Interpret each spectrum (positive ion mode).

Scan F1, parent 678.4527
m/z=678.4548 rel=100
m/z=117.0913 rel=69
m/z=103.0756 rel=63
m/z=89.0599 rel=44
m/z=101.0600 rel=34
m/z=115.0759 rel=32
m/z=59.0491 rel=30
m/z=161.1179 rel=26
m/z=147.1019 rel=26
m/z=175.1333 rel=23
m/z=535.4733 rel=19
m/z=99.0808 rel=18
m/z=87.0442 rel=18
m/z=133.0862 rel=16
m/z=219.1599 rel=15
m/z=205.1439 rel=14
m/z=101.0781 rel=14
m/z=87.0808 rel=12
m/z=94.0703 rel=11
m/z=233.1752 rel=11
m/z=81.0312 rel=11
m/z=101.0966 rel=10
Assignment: Fragments with one fitting formula: 161.1179 C8H17O3+, 147.1019 C7H15O3+, 133.0862 C6H13O3+, 117.0913 C6H13O2+, 115.0759 C6H11O2+, 103.0756 C5H11O2+, 101.0966 C6H13O+, 101.0600 C5H9O2+, 99.0808 C6H11O+, 89.0599 C4H9O2+, 87.0808 C5H11O+, 87.0442 C4H7O2+, 59.0491 C3H7O+. Possible markers: 133.0862 (polyethylene glycol unit), 89.0599 (polyethylene glycol unit). Observed at 29.2 min.

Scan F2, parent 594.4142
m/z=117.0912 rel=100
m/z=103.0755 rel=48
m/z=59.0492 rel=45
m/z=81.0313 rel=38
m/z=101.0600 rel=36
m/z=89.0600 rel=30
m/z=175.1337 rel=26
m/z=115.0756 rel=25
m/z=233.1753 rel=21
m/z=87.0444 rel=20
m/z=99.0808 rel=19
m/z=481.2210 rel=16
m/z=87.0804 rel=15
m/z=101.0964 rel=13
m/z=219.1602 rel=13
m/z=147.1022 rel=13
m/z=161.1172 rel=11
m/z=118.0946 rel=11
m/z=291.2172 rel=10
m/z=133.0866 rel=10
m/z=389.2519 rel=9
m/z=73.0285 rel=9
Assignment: Fragments with one fitting formula: 161.1172 C8H17O3+, 147.1022 C7H15O3+, 133.0866 C6H13O3+, 117.0912 C6H13O2+, 115.0756 C6H11O2+, 103.0755 C5H11O2+, 101.0964 C6H13O+, 101.0600 C5H9O2+, 99.0808 C6H11O+, 89.0600 C4H9O2+, 87.0804 C5H11O+, 87.0444 C4H7O2+, 73.0285 C3H5O2+, 59.0492 C3H7O+. Possible markers: 89.0600 (polyethylene glycol unit). Observed at 29.3 min.

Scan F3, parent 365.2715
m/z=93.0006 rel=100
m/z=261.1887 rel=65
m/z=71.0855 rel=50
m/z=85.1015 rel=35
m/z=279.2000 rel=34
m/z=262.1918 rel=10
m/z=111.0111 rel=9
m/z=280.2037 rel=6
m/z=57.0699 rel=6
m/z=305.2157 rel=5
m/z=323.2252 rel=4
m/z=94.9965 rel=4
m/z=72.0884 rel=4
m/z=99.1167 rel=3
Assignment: Likely formula C19H40O4S ([M+H]+, ion C19H41O4S+). Observed at 29.4 min.
Fragment ions: m/z 305.2157 C16H33O3S+ (C3H8O lost); m/z 279.2000 C14H31O3S+ (C5H10O lost); m/z 261.1887 C14H29O2S+; m/z 111.0111 C2H7O3S+; m/z 93.0006 C2H5O2S+; m/z 85.1015 C6H13+; m/z 71.0855 C5H11+; m/z 57.0699 C4H9+

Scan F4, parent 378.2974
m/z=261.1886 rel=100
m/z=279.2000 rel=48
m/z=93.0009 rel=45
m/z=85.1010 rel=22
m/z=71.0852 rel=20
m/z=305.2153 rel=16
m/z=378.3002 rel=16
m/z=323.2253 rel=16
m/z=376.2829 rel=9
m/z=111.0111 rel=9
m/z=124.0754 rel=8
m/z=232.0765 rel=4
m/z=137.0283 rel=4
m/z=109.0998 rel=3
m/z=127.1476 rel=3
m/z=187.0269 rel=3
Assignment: The ion is C21H41NNaO3+. Another ion of the same compound would help confirm this. Some main peaks are unassigned, so the spectrum may be mixed. Observed at 29.5 min.

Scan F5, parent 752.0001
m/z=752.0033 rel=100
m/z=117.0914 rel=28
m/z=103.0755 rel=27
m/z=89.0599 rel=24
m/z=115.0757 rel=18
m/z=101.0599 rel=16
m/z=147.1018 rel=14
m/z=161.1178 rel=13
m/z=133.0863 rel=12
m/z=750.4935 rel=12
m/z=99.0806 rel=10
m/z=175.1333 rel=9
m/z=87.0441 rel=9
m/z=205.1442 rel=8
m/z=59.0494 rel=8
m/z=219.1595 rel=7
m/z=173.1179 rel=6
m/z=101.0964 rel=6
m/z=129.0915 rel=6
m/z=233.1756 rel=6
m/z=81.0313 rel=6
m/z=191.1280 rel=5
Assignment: Fragments with one fitting formula: 173.1179 C9H17O3+, 161.1178 C8H17O3+, 147.1018 C7H15O3+, 133.0863 C6H13O3+, 129.0915 C7H13O2+, 117.0914 C6H13O2+, 115.0757 C6H11O2+, 103.0755 C5H11O2+, 101.0964 C6H13O+, 101.0599 C5H9O2+, 99.0806 C6H11O+, 89.0599 C4H9O2+, 87.0441 C4H7O2+, 59.0494 C3H7O+. Possible markers: 133.0863 (polyethylene glycol unit), 89.0599 (polyethylene glycol unit). Observed at 29.6 min.

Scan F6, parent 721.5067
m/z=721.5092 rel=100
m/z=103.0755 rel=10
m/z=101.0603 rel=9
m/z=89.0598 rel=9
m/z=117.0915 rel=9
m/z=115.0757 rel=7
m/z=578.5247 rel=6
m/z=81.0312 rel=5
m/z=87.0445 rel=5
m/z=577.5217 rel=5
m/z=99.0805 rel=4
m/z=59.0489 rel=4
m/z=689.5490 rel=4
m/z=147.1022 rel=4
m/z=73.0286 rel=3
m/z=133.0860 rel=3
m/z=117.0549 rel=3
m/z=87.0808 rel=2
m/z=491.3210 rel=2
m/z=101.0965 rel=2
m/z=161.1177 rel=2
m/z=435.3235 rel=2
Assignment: Tentative composition C36H74NaO12+. Observed at 29.6 min.
Fragment ions: m/z 721.5092 C36H74NaO12+ precursor; m/z 491.3210 C23H48NaO9+; m/z 161.1177 C8H17O3+; m/z 147.1022 C7H15O3+; m/z 133.0860 C6H13O3+; m/z 117.0915 C6H13O2+; m/z 117.0549 C5H9O3+; m/z 115.0757 C6H11O2+; m/z 103.0755 C5H11O2+; m/z 101.0965 C6H13O+; m/z 101.0603 C5H9O2+; m/z 99.0805 C6H11O+; m/z 89.0598 C4H9O2+; m/z 87.0808 C5H11O+; m/z 87.0445 C4H7O2+; m/z 81.0312 C3H6NaO+; m/z 73.0286 C3H5O2+; m/z 59.0489 C3H7O+

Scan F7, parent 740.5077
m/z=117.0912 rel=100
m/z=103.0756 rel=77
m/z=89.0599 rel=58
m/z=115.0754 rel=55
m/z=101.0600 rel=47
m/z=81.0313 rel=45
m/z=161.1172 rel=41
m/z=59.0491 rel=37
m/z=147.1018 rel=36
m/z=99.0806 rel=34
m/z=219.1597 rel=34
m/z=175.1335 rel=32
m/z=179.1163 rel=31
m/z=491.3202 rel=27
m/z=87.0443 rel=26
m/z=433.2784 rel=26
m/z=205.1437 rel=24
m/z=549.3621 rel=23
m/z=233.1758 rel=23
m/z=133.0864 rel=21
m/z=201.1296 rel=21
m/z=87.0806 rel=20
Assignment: Fragments with one fitting formula: 161.1172 C8H17O3+, 147.1018 C7H15O3+, 133.0864 C6H13O3+, 117.0912 C6H13O2+, 115.0754 C6H11O2+, 103.0756 C5H11O2+, 101.0600 C5H9O2+, 99.0806 C6H11O+, 89.0599 C4H9O2+, 87.0806 C5H11O+, 87.0443 C4H7O2+, 59.0491 C3H7O+. Possible markers: 133.0864 (polyethylene glycol unit), 89.0599 (polyethylene glycol unit). Observed at 29.6 min.

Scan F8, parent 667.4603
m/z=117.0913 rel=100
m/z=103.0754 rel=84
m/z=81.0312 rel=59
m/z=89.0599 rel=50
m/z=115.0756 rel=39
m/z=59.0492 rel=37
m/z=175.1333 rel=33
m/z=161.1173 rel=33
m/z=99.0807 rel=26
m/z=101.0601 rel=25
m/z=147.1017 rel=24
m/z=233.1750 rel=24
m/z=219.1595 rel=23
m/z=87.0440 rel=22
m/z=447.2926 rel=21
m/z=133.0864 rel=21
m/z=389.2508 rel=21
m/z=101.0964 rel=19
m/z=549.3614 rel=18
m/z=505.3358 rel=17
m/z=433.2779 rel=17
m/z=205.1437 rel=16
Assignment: Fragments with one fitting formula: 161.1173 C8H17O3+, 147.1017 C7H15O3+, 133.0864 C6H13O3+, 117.0913 C6H13O2+, 115.0756 C6H11O2+, 103.0754 C5H11O2+, 101.0964 C6H13O+, 101.0601 C5H9O2+, 99.0807 C6H11O+, 89.0599 C4H9O2+, 87.0440 C4H7O2+, 59.0492 C3H7O+. Possible markers: 133.0864 (polyethylene glycol unit), 89.0599 (polyethylene glycol unit). Observed at 29.6 min.

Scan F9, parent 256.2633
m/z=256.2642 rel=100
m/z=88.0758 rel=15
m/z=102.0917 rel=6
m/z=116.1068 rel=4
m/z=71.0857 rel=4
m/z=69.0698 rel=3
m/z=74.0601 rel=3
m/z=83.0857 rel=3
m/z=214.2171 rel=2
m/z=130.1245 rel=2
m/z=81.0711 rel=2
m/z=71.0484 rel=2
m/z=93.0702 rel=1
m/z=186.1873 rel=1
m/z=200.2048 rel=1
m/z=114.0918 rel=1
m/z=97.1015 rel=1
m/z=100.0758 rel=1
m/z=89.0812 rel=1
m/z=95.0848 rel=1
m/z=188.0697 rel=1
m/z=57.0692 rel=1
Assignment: Likely Palmitamide, CCCCCCCCCCCCCCCC(N)=O or a close isomer (C16H33NO, [M+H]+). Class: Fatty Acyls. Observed at 29.7 min.
Candidates for C16H33NO [M+H]+, with the chance of each: Palmitamide, CCCCCCCCCCCCCCCC(N)=O: 84%; none of these: 16%
Fragment ions: m/z 256.2642 C16H34NO+ precursor; m/z 214.2171 C13H28NO+ (C3H6 lost); m/z 116.1068 C6H14NO+; m/z 114.0918 C6H12NO+; m/z 102.0917 C5H12NO+; m/z 100.0758 C5H10NO+; m/z 97.1015 C7H13+; m/z 95.0848 C7H11+; m/z 93.0702 C7H9+; m/z 88.0758 C4H10NO+; m/z 83.0857 C6H11+; m/z 74.0601 C3H8NO+; m/z 71.0857 C5H11+; m/z 71.0484 C4H7O+; m/z 69.0698 C5H9+; m/z 57.0692 C4H9+

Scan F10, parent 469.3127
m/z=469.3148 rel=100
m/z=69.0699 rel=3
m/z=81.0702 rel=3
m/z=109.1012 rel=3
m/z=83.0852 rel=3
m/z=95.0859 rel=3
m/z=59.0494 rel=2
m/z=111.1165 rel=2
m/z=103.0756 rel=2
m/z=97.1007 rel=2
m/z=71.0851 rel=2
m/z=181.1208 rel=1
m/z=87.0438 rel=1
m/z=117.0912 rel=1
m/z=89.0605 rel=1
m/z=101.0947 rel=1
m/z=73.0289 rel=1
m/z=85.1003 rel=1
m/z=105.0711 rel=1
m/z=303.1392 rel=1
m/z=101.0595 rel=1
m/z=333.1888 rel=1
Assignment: Fragments with one fitting formula: 117.0912 C6H13O2+, 111.1165 C8H15+, 109.1012 C8H13+, 103.0756 C5H11O2+, 101.0595 C5H9O2+, 95.0859 C7H11+, 87.0438 C4H7O2+, 83.0852 C6H11+, 81.0702 C6H9+, 73.0289 C3H5O2+, 71.0851 C5H11+, 69.0699 C5H9+, 59.0494 C3H7O+. Candidate ion formulas, none certain: C24H46NaO7+ 0.15. Observed at 29.7 min.

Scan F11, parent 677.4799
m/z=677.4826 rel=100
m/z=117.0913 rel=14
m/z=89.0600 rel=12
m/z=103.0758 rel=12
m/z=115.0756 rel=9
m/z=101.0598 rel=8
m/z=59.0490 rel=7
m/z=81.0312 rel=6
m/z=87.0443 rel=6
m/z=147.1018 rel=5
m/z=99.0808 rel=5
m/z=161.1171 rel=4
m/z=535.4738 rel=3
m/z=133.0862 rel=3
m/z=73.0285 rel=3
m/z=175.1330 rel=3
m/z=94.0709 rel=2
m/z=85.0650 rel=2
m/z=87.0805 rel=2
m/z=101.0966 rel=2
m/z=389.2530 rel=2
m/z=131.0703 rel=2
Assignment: Fragments with one fitting formula: 161.1171 C8H17O3+, 147.1018 C7H15O3+, 133.0862 C6H13O3+, 131.0703 C6H11O3+, 117.0913 C6H13O2+, 115.0756 C6H11O2+, 103.0758 C5H11O2+, 101.0966 C6H13O+, 101.0598 C5H9O2+, 99.0808 C6H11O+, 89.0600 C4H9O2+, 87.0805 C5H11O+, 87.0443 C4H7O2+, 85.0650 C5H9O+, 73.0285 C3H5O2+, 59.0490 C3H7O+. Possible markers: 133.0862 (polyethylene glycol unit), 89.0600 (polyethylene glycol unit). Observed at 29.7 min.

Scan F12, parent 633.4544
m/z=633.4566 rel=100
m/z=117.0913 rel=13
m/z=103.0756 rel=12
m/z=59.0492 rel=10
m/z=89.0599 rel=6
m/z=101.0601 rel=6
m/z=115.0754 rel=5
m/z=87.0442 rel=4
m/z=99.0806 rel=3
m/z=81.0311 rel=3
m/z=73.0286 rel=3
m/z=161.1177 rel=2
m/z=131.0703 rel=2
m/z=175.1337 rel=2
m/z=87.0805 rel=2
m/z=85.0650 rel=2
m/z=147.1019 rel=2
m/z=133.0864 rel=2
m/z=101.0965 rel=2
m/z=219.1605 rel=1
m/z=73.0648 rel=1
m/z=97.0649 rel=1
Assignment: Fragments with one fitting formula: 161.1177 C8H17O3+, 147.1019 C7H15O3+, 133.0864 C6H13O3+, 131.0703 C6H11O3+, 117.0913 C6H13O2+, 115.0754 C6H11O2+, 103.0756 C5H11O2+, 101.0965 C6H13O+, 101.0601 C5H9O2+, 99.0806 C6H11O+, 97.0649 C6H9O+, 89.0599 C4H9O2+, 87.0805 C5H11O+, 87.0442 C4H7O2+, 85.0650 C5H9O+, 73.0648 C4H9O+, 73.0286 C3H5O2+, 59.0492 C3H7O+. Possible markers: 89.0599 (polyethylene glycol unit). Candidate ion formulas, none certain: C34H65O10+ 0.19. Observed at 29.9 min.

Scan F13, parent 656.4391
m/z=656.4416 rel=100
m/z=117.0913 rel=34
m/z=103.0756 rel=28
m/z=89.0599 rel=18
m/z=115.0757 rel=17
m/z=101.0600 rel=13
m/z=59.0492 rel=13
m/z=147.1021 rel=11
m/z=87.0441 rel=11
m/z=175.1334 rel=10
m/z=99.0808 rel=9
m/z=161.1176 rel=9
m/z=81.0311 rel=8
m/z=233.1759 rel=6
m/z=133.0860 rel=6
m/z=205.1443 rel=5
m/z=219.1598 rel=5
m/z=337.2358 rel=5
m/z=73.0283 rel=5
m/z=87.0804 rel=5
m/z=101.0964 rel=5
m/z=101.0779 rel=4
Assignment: Fragments with one fitting formula: 161.1176 C8H17O3+, 147.1021 C7H15O3+, 133.0860 C6H13O3+, 117.0913 C6H13O2+, 115.0757 C6H11O2+, 103.0756 C5H11O2+, 101.0964 C6H13O+, 101.0600 C5H9O2+, 99.0808 C6H11O+, 89.0599 C4H9O2+, 87.0804 C5H11O+, 87.0441 C4H7O2+, 73.0283 C3H5O2+, 59.0492 C3H7O+. Possible markers: 133.0860 (polyethylene glycol unit), 89.0599 (polyethylene glycol unit). Observed at 29.9 min.

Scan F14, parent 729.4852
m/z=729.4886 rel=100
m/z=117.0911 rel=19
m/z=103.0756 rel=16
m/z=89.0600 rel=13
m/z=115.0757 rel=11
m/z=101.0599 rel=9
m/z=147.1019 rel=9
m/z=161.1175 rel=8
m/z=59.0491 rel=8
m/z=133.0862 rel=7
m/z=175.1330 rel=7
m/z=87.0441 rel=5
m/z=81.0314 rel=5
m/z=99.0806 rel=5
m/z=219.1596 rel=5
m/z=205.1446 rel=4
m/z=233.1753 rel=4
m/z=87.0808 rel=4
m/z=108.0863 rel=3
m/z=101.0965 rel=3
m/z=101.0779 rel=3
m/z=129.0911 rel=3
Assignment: Fragments with one fitting formula: 161.1175 C8H17O3+, 147.1019 C7H15O3+, 133.0862 C6H13O3+, 129.0911 C7H13O2+, 117.0911 C6H13O2+, 115.0757 C6H11O2+, 103.0756 C5H11O2+, 101.0965 C6H13O+, 101.0599 C5H9O2+, 99.0806 C6H11O+, 89.0600 C4H9O2+, 87.0808 C5H11O+, 87.0441 C4H7O2+, 59.0491 C3H7O+. Possible markers: 133.0862 (polyethylene glycol unit), 89.0600 (polyethylene glycol unit). Observed at 30.0 min.

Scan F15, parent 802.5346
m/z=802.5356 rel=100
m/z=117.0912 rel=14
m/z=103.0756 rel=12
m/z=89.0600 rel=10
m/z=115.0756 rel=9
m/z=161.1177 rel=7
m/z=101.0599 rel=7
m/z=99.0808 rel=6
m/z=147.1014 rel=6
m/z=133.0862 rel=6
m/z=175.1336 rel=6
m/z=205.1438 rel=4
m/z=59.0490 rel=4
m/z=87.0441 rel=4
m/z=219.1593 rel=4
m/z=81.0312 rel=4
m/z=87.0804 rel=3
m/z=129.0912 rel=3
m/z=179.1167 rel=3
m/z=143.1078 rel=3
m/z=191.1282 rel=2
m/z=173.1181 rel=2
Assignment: Fragments with one fitting formula: 173.1181 C9H17O3+, 161.1177 C8H17O3+, 133.0862 C6H13O3+, 129.0912 C7H13O2+, 117.0912 C6H13O2+, 115.0756 C6H11O2+, 103.0756 C5H11O2+, 101.0599 C5H9O2+, 99.0808 C6H11O+, 89.0600 C4H9O2+, 87.0804 C5H11O+, 87.0441 C4H7O2+, 59.0490 C3H7O+. Possible markers: 133.0862 (polyethylene glycol unit), 89.0600 (polyethylene glycol unit). Observed at 30.3 min.

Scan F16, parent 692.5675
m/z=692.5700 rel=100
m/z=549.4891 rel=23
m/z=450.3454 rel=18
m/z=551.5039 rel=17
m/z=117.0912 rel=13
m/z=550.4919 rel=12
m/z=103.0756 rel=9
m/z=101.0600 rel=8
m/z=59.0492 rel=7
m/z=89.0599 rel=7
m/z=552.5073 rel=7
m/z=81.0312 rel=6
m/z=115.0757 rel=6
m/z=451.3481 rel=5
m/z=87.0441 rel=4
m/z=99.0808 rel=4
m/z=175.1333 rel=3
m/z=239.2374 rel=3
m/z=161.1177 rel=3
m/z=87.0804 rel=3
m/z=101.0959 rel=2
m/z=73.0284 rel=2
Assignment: Fragments with one fitting formula: 161.1177 C8H17O3+, 117.0912 C6H13O2+, 115.0757 C6H11O2+, 103.0756 C5H11O2+, 101.0959 C6H13O+, 101.0600 C5H9O2+, 99.0808 C6H11O+, 89.0599 C4H9O2+, 87.0804 C5H11O+, 87.0441 C4H7O2+, 73.0284 C3H5O2+, 59.0492 C3H7O+. Possible markers: 89.0599 (polyethylene glycol unit). Observed at 30.4 min.

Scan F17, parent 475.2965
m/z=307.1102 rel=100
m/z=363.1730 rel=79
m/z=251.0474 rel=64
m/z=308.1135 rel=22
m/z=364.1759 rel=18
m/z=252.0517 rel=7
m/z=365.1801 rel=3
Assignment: Likely formula C28H43O4P ([M+H]+, ion C28H44O4P+). Class: Organic phosphoric acids and derivatives. Observed at 30.6 min.
Candidates for C28H43O4P [M+H]+, with the chance of each: bis(2,4-ditert-butylphenyl) hydrogen phosphate, CC(C)(C)c1ccc(OP(=O)(O)Oc2ccc(C(C)(C)C)cc2C(C)(C)C)c(C(C)(C)C)c1: 30%; bis(2,6-ditert-butylphenyl) hydrogen phosphate, CC(C)(C)c1cccc(C(C)(C)C)c1OP(=O)(O)Oc1c(C(C)(C)C)cccc1C(C)(C)C: 7%; CC(C)(C)CC(C)(C)c1ccc(OP(=O)(O)Oc2ccc(C(C)(C)CC(C)(C)C)cc2)cc1: 4%; bis(3,5-ditert-butylphenyl) hydrogen phosphate, CC(C)(C)c1cc(OP(=O)(O)Oc2cc(C(C)(C)C)cc(C(C)(C)C)c2)cc(C(C)(C)C)c1: 3%; none of these: 56%
Fragment ions: m/z 363.1730 C20H28O4P+; m/z 307.1102 C16H20O4P+; m/z 251.0474 C12H12O4P+

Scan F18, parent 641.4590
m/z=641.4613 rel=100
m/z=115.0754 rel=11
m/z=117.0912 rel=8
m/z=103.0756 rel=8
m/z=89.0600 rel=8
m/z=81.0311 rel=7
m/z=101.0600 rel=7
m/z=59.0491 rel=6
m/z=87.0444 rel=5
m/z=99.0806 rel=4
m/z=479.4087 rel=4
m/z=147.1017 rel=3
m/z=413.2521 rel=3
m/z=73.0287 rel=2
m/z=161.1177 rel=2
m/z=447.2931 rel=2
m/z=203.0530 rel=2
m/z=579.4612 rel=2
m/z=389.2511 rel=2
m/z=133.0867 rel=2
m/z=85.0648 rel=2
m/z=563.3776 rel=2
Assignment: Precursor loses C6H10O5 to 479.4087. Fragments with one fitting formula: 161.1177 C8H17O3+, 147.1017 C7H15O3+, 133.0867 C6H13O3+, 117.0912 C6H13O2+, 115.0754 C6H11O2+, 103.0756 C5H11O2+, 101.0600 C5H9O2+, 99.0806 C6H11O+, 89.0600 C4H9O2+, 87.0444 C4H7O2+, 85.0648 C5H9O+, 73.0287 C3H5O2+, 59.0491 C3H7O+. Possible markers: 133.0867 (polyethylene glycol unit), 89.0600 (polyethylene glycol unit). Candidate ion formulas, none certain: C34H66NaO9+ 0.10. Observed at 30.6 min.

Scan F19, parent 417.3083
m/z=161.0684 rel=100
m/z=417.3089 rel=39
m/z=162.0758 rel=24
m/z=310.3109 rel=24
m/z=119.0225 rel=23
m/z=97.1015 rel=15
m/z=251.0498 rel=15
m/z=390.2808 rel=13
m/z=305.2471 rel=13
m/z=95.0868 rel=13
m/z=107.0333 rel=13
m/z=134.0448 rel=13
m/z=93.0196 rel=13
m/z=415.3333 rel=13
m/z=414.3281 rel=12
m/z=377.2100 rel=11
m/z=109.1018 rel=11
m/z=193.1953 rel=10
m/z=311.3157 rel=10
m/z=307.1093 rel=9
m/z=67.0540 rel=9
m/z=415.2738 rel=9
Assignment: Fragments with one fitting formula: 109.1018 C8H13+, 97.1015 C7H13+, 67.0540 C5H7+. Observed at 30.7 min.

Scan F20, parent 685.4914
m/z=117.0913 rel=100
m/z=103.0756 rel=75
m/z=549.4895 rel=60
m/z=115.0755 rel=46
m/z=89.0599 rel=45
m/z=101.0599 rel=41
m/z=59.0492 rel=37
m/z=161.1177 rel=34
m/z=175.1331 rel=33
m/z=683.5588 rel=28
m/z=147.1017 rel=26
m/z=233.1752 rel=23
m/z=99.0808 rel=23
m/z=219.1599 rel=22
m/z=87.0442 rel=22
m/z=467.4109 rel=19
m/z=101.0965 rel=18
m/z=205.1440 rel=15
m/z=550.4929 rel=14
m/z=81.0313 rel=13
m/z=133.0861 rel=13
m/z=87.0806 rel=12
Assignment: Fragments with one fitting formula: 161.1177 C8H17O3+, 147.1017 C7H15O3+, 133.0861 C6H13O3+, 117.0913 C6H13O2+, 115.0755 C6H11O2+, 103.0756 C5H11O2+, 101.0965 C6H13O+, 101.0599 C5H9O2+, 99.0808 C6H11O+, 89.0599 C4H9O2+, 87.0806 C5H11O+, 87.0442 C4H7O2+, 59.0492 C3H7O+. Possible markers: 89.0599 (polyethylene glycol unit). Observed at 30.7 min.

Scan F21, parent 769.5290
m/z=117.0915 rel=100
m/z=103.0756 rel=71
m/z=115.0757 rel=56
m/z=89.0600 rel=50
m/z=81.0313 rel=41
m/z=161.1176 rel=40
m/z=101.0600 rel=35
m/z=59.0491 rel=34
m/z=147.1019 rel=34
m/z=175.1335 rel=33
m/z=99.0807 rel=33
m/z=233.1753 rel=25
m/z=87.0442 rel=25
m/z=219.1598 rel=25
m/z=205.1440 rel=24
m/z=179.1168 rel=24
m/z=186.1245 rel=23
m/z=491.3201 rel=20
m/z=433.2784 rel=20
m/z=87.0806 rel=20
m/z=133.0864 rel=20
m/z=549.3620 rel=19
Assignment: Fragments with one fitting formula: 161.1176 C8H17O3+, 147.1019 C7H15O3+, 133.0864 C6H13O3+, 117.0915 C6H13O2+, 115.0757 C6H11O2+, 103.0756 C5H11O2+, 101.0600 C5H9O2+, 99.0807 C6H11O+, 89.0600 C4H9O2+, 87.0806 C5H11O+, 87.0442 C4H7O2+, 59.0491 C3H7O+. Possible markers: 133.0864 (polyethylene glycol unit), 89.0600 (polyethylene glycol unit). Observed at 30.7 min.

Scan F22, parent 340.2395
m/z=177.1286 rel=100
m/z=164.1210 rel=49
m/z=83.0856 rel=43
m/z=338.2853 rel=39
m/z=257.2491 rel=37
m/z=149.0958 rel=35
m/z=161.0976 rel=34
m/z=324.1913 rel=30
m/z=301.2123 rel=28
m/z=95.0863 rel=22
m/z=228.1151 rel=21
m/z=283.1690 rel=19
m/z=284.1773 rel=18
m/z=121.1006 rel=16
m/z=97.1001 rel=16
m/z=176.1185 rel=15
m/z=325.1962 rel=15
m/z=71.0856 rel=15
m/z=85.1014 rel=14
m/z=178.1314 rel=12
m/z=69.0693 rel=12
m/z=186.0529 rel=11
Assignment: Precursor loses C4H8 to 284.1773. Fragments with one fitting formula: 95.0863 C7H11+, 85.1014 C6H13+, 83.0856 C6H11+, 71.0856 C5H11+. Observed at 30.7 min.

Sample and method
Organism or sample type: Streptomyces
MS platform: maXis
Preparation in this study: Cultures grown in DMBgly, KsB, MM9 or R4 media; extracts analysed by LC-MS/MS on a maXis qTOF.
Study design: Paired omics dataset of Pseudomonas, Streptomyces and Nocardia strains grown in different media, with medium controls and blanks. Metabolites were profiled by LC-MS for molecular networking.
Strain: SW4
Medium: R4
Study: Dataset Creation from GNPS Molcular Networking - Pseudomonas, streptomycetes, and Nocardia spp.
